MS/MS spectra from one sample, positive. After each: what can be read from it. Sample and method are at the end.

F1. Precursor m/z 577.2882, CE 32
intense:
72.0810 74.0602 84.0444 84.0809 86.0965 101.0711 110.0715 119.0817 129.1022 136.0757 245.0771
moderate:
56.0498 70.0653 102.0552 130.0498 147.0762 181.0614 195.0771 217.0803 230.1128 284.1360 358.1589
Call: Low-mass fragments fit 147.0762 C5H11N2O3+, 136.0757 C8H10NO+, 130.0498 C5H8NO3+, 129.1022 C6H13N2O+, 119.0817 C4H11N2O2+, 110.0715 C5H8N3+, 102.0552 C4H8NO2+, 101.0711 C4H9N2O+, 86.0965 C5H12N+, 84.0809 C5H10N+, 84.0444 C4H6NO+, 74.0602 C3H8NO+, 72.0810 C4H10N+, 70.0653 C4H8N+, 56.0498 C3H6N+. Possible markers: 136.0757 (tyrosine immonium), 110.0715 (histidine immonium), 86.0965 (leucine or isoleucine immonium). The spectrum may be mixed. Observed at 6.4 min.

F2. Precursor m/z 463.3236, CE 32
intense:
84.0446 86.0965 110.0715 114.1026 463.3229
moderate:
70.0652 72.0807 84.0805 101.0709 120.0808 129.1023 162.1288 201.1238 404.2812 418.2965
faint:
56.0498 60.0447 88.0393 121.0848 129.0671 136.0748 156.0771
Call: Low-mass fragments fit 156.0771 C6H10N3O2+, 129.1023 C6H13N2O+, 120.0808 C8H10N+, 114.1026 C5H12N3+, 110.0715 C5H8N3+, 101.0709 C4H9N2O+, 88.0393 C3H6NO2+, 86.0965 C5H12N+, 84.0805 C5H10N+, 84.0446 C4H6NO+, 72.0807 C4H10N+, 70.0652 C4H8N+, 60.0447 C2H6NO+, 56.0498 C3H6N+. Possible markers: 120.0808 (phenylalanine immonium), 110.0715 (histidine immonium), 86.0965 (leucine or isoleucine immonium). Candidate ion formulas, none certain: C20H43N6O6+ 0.23. Observed at 6.3 min.

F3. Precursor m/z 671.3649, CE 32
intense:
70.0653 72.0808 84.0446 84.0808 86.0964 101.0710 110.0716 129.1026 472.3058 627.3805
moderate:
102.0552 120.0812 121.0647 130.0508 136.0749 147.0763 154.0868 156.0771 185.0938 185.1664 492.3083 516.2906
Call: Low-mass fragments fit 156.0771 C6H10N3O2+, 154.0868 C8H12NO2+, 147.0763 C5H11N2O3+, 129.1026 C6H13N2O+, 121.0647 C8H9O+, 120.0812 C8H10N+, 110.0716 C5H8N3+, 102.0552 C4H8NO2+, 101.0710 C4H9N2O+, 86.0964 C5H12N+, 84.0808 C5H10N+, 84.0446 C4H6NO+, 72.0808 C4H10N+, 70.0653 C4H8N+. Possible markers: 110.0716 (histidine immonium), 86.0964 (leucine or isoleucine immonium), 84.0808 (lysine or pipecolate immonium). Candidate ion formulas, none certain: C35H51N4O9+ 0.13. Observed at 6.1 min.

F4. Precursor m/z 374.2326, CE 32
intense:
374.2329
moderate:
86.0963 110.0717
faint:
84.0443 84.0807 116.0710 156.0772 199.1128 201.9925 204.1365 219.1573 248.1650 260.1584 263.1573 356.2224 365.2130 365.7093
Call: Ion formula probably C22H32NO4+. Another ion of the same compound would help confirm this. (p = 0.78) The spectrum may be mixed. Observed at 6.3 min.
Annotated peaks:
- 374.2329 = precursor
- 356.2224 = C22H30NO3+ (loss of H2O)
- 248.1650 = C15H22NO2+
- 199.1128 = C14H15O+
- 116.0710 = C5H10NO2+
- 86.0963 = C5H12N+
- 84.0807 = C5H10N+
- 84.0443 = C4H6NO+

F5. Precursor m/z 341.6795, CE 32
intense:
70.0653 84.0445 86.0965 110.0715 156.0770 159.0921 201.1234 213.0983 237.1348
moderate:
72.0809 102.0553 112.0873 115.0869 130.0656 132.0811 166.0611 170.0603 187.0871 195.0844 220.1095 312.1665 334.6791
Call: Low-mass fragments fit 132.0811 C9H10N+, 130.0656 C9H8N+, 115.0869 C5H11N2O+, 112.0873 C5H10N3+, 110.0715 C5H8N3+, 102.0553 C4H8NO2+, 86.0965 C5H12N+, 84.0445 C4H6NO+, 72.0809 C4H10N+, 70.0653 C4H8N+. Possible markers: 130.0656 (indole methylene), 110.0715 (histidine immonium), 86.0965 (leucine or isoleucine immonium). The spectrum may be mixed. Observed at 6.3 min.

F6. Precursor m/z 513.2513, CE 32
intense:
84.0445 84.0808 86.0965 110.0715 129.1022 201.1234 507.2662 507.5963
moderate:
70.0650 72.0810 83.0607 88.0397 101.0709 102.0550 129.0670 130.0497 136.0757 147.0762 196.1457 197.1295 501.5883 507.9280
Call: Low-mass fragments fit 147.0762 C5H11N2O3+, 136.0757 C8H10NO+, 130.0497 C5H8NO3+, 129.1022 C6H13N2O+, 110.0715 C5H8N3+, 102.0550 C4H8NO2+, 101.0709 C4H9N2O+, 88.0397 C3H6NO2+, 86.0965 C5H12N+, 84.0808 C5H10N+, 84.0445 C4H6NO+, 83.0607 C4H7N2+, 72.0810 C4H10N+, 70.0650 C4H8N+. Possible markers: 110.0715 (histidine immonium), 86.0965 (leucine or isoleucine immonium), 84.0808 (lysine or pipecolate immonium). Observed at 6.4 min.

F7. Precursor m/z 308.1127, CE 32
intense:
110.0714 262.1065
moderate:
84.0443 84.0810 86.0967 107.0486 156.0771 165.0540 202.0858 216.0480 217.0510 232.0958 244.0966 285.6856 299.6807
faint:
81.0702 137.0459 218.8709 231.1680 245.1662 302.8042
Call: Mass differences fit CH2O2 to 262.1065. Low-mass fragments fit 156.0771 C6H10N3O2+, 110.0714 C5H8N3+, 86.0967 C5H12N+, 84.0810 C5H10N+, 84.0443 C4H6NO+. Possible markers: 110.0714 (histidine immonium), 84.0810 (lysine or pipecolate immonium). Observed at 6.2 min.

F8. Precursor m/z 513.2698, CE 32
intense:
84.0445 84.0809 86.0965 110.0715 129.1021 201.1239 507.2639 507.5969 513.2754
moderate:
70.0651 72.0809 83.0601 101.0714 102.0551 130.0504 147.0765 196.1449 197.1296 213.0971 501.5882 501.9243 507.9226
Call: Low-mass fragments fit 147.0765 C5H11N2O3+, 130.0504 C5H8NO3+, 129.1021 C6H13N2O+, 110.0715 C5H8N3+, 102.0551 C4H8NO2+, 101.0714 C4H9N2O+, 86.0965 C5H12N+, 84.0809 C5H10N+, 84.0445 C4H6NO+, 83.0601 C4H7N2+, 72.0809 C4H10N+, 70.0651 C4H8N+. Possible markers: 110.0715 (histidine immonium), 86.0965 (leucine or isoleucine immonium), 84.0809 (lysine or pipecolate immonium). The spectrum may be mixed. Observed at 6.4 min.

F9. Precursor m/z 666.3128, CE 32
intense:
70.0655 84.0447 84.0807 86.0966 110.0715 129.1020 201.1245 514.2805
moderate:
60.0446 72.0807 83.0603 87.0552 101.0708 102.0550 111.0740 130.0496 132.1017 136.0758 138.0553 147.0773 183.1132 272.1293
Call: Low-mass fragments fit 138.0553 C7H8NO2+, 136.0758 C8H10NO+, 132.1017 C6H14NO2+, 130.0496 C5H8NO3+, 129.1020 C6H13N2O+, 110.0715 C5H8N3+, 102.0550 C4H8NO2+, 101.0708 C4H9N2O+, 87.0552 C3H7N2O+, 86.0966 C5H12N+, 84.0807 C5H10N+, 84.0447 C4H6NO+, 83.0603 C4H7N2+, 72.0807 C4H10N+, 70.0655 C4H8N+, 60.0446 C2H6NO+. Possible markers: 110.0715 (histidine immonium), 86.0966 (leucine or isoleucine immonium), 84.0807 (lysine or pipecolate immonium). The spectrum may be mixed. Observed at 6.4 min.

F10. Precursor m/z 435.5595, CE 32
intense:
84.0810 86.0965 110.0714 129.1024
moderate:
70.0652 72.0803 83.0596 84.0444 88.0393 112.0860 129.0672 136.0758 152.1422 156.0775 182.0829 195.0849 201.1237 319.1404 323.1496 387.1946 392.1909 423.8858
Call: Low-mass fragments fit 136.0758 C8H10NO+, 129.1024 C6H13N2O+, 110.0714 C5H8N3+, 88.0393 C3H6NO2+, 86.0965 C5H12N+, 84.0810 C5H10N+, 84.0444 C4H6NO+, 72.0803 C4H10N+, 70.0652 C4H8N+. Possible markers: 136.0758 (tyrosine immonium), 110.0714 (histidine immonium), 86.0965 (leucine or isoleucine immonium). Observed at 6.1 min.

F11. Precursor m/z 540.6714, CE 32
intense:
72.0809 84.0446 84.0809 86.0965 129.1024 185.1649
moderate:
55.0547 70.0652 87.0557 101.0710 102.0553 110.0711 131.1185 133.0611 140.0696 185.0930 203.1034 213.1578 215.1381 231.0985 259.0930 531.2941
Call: Low-mass fragments fit 131.1185 C6H15N2O+, 129.1024 C6H13N2O+, 110.0711 C5H8N3+, 102.0553 C4H8NO2+, 101.0710 C4H9N2O+, 87.0557 C3H7N2O+, 86.0965 C5H12N+, 84.0809 C5H10N+, 84.0446 C4H6NO+, 72.0809 C4H10N+, 70.0652 C4H8N+, 55.0547 C4H7+. Possible markers: 86.0965 (leucine or isoleucine immonium), 84.0809 (lysine or pipecolate immonium), 84.0446 (glutamate or glutamine fragment). The spectrum may be mixed. Observed at 6.2 min.

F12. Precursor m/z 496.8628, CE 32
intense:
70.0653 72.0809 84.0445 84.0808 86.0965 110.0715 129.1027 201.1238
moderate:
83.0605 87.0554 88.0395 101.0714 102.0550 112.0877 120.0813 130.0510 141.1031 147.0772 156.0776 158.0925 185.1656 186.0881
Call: Low-mass fragments fit 158.0925 C6H12N3O2+, 129.1027 C6H13N2O+, 120.0813 C8H10N+, 110.0715 C5H8N3+, 102.0550 C4H8NO2+, 101.0714 C4H9N2O+, 88.0395 C3H6NO2+, 87.0554 C3H7N2O+, 86.0965 C5H12N+, 84.0808 C5H10N+, 84.0445 C4H6NO+, 83.0605 C4H7N2+, 72.0809 C4H10N+, 70.0653 C4H8N+. Possible markers: 120.0813 (phenylalanine immonium), 110.0715 (histidine immonium), 86.0965 (leucine or isoleucine immonium). The spectrum may be mixed. Observed at 6.2 min.

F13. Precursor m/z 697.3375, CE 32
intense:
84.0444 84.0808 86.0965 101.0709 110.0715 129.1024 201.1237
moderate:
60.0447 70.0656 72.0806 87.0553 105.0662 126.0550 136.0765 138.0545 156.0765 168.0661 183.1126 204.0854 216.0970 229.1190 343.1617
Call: Low-mass fragments fit 168.0661 C8H10NO3+, 156.0765 C6H10N3O2+, 129.1024 C6H13N2O+, 126.0550 C6H8NO2+, 110.0715 C5H8N3+, 105.0662 C3H9N2O2+, 101.0709 C4H9N2O+, 87.0553 C3H7N2O+, 86.0965 C5H12N+, 84.0808 C5H10N+, 84.0444 C4H6NO+, 72.0806 C4H10N+, 70.0656 C4H8N+, 60.0447 C2H6NO+. Possible markers: 110.0715 (histidine immonium), 86.0965 (leucine or isoleucine immonium), 84.0808 (lysine or pipecolate immonium). The spectrum may be mixed. Observed at 6.4 min.

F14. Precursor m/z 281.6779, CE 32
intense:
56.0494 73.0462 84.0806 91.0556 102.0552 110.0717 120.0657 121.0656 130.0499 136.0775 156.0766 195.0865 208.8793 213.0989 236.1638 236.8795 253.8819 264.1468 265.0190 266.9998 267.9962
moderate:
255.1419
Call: Low-mass fragments fit 56.0494 C3H6N+. Observed at 6.1 min.

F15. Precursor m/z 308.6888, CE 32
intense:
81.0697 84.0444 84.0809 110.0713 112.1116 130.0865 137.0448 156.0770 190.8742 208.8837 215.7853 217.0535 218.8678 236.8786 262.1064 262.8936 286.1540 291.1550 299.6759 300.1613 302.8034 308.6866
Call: Low-mass fragments fit 84.0809 C5H10N+, 84.0444 C4H6NO+, 81.0697 C6H9+. Possible markers: 84.0809 (lysine or pipecolate immonium), 84.0444 (glutamate or glutamine fragment). The spectrum may be mixed. Observed at 6.2 min.

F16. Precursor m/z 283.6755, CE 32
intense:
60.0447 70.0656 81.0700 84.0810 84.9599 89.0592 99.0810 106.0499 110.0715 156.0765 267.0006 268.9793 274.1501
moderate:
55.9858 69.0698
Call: Low-mass fragments fit 81.0700 C6H9+, 70.0656 C4H8N+, 69.0698 C5H9+, 60.0447 C2H6NO+. Possible markers: 70.0656 (proline immonium). Observed at 6.4 min.

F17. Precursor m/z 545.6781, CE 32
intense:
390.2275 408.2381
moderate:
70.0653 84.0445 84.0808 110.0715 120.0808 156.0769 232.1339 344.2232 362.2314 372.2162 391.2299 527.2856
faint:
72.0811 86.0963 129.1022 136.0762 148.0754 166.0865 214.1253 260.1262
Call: Low-mass fragments fit 156.0769 C6H10N3O2+, 120.0808 C8H10N+, 110.0715 C5H8N3+, 84.0808 C5H10N+, 84.0445 C4H6NO+, 70.0653 C4H8N+. Possible markers: 110.0715 (histidine immonium). The spectrum may be mixed. Observed at 6.2 min.

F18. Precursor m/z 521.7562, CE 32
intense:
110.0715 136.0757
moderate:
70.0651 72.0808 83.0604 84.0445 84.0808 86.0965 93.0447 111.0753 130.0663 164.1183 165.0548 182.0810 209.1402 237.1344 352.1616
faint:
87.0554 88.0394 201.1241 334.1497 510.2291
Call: Low-mass fragments fit 164.1183 C9H14N3+, 136.0757 C8H10NO+, 110.0715 C5H8N3+, 93.0447 C5H5N2+, 86.0965 C5H12N+, 84.0808 C5H10N+, 84.0445 C4H6NO+, 83.0604 C4H7N2+, 72.0808 C4H10N+, 70.0651 C4H8N+. Possible markers: 136.0757 (tyrosine immonium), 110.0715 (histidine immonium), 84.0445 (glutamate or glutamine fragment). The spectrum may be mixed. Observed at 6.1 min.

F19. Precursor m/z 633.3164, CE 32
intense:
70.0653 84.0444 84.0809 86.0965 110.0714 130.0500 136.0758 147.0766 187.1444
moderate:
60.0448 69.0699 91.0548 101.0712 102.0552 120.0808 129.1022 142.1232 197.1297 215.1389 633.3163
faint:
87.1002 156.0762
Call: Low-mass fragments fit 147.0766 C5H11N2O3+, 142.1232 C8H16NO+, 136.0758 C8H10NO+, 130.0500 C5H8NO3+, 129.1022 C6H13N2O+, 120.0808 C8H10N+, 110.0714 C5H8N3+, 102.0552 C4H8NO2+, 101.0712 C4H9N2O+, 91.0548 C7H7+, 86.0965 C5H12N+, 84.0809 C5H10N+, 84.0444 C4H6NO+, 70.0653 C4H8N+, 69.0699 C5H9+, 60.0448 C2H6NO+. Possible markers: 136.0758 (tyrosine immonium), 120.0808 (phenylalanine immonium), 110.0714 (histidine immonium). The spectrum may be mixed. Observed at 6.1 min.

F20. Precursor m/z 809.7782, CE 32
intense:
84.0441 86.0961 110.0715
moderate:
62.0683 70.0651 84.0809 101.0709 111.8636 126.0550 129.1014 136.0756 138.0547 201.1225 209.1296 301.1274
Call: Low-mass fragments fit 138.0547 C7H8NO2+, 136.0756 C8H10NO+, 126.0550 C6H8NO2+, 110.0715 C5H8N3+, 101.0709 C4H9N2O+, 86.0961 C5H12N+, 84.0809 C5H10N+, 84.0441 C4H6NO+, 70.0651 C4H8N+. Possible markers: 110.0715 (histidine immonium), 86.0961 (leucine or isoleucine immonium), 84.0809 (lysine or pipecolate immonium). The spectrum may be mixed. Observed at 6.4 min.

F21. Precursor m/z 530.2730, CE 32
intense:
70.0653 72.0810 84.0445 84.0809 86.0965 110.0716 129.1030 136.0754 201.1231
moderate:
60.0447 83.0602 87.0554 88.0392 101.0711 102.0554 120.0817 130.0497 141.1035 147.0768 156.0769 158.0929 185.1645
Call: Low-mass fragments fit 158.0929 C6H12N3O2+, 156.0769 C6H10N3O2+, 147.0768 C5H11N2O3+, 136.0754 C8H10NO+, 130.0497 C5H8NO3+, 110.0716 C5H8N3+, 102.0554 C4H8NO2+, 101.0711 C4H9N2O+, 88.0392 C3H6NO2+, 87.0554 C3H7N2O+, 86.0965 C5H12N+, 84.0809 C5H10N+, 84.0445 C4H6NO+, 83.0602 C4H7N2+, 72.0810 C4H10N+, 70.0653 C4H8N+, 60.0447 C2H6NO+. Possible markers: 136.0754 (tyrosine immonium), 110.0716 (histidine immonium), 86.0965 (leucine or isoleucine immonium). The spectrum may be mixed. Observed at 6.4 min.

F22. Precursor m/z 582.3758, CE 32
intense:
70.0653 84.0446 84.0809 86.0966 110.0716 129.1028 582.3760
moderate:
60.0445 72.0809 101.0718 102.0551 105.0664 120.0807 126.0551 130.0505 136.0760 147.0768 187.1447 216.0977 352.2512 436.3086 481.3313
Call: Low-mass fragments fit 147.0768 C5H11N2O3+, 136.0760 C8H10NO+, 130.0505 C5H8NO3+, 129.1028 C6H13N2O+, 126.0551 C6H8NO2+, 120.0807 C8H10N+, 110.0716 C5H8N3+, 105.0664 C3H9N2O2+, 102.0551 C4H8NO2+, 86.0966 C5H12N+, 84.0809 C5H10N+, 84.0446 C4H6NO+, 72.0809 C4H10N+, 70.0653 C4H8N+, 60.0445 C2H6NO+. Possible markers: 120.0807 (phenylalanine immonium), 110.0716 (histidine immonium), 86.0966 (leucine or isoleucine immonium). Candidate ion formulas, none certain: C30H52N3O8+ 0.19. The spectrum may be mixed. Observed at 6.3 min.

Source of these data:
Organism or sample type: Homo sapiens
Acquired on: Thermo Q Exactive HF-X Orbitrap
Birth outcome: Not-live birth
Clinical group: low semen quality
Material: seminal plasma
This injection: seminal quality: LSQ
Study: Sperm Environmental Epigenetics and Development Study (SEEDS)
